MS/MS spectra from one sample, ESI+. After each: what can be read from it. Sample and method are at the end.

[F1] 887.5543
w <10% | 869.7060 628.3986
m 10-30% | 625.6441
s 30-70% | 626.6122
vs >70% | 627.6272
Ion formula probably C47H82O13P+. What was isolated is the M+2 isotope of that ion. Elutes at 2730 s.

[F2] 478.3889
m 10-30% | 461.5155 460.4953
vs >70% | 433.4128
The ion is C29H52NO4+. A better scan would help confirm this. Some main peaks are unassigned, so the spectrum may be mixed. Elutes at 2731 s.

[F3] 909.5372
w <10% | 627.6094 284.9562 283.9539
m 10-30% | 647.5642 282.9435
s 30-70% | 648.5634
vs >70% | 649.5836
Tentatively the lipid PI 38:5 (C47H81O13P, [M+Na]+). What was isolated is the M+2 isotope of that ion. (p = 0.68). Elutes at 2738 s.

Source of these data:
Organism: Homo sapiens
Acquired on: LTQ Orbitrap Velos
Study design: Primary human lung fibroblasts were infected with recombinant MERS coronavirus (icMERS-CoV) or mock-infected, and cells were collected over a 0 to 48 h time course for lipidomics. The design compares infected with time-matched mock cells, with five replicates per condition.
Run details: method: lipidomics LC-MS/MS, positive mode, HSS T3, LTQ Orbitrap Velos; time: 0 h; treatment: icMERS-CoV infection; material: primary lung fibroblasts
Dataset: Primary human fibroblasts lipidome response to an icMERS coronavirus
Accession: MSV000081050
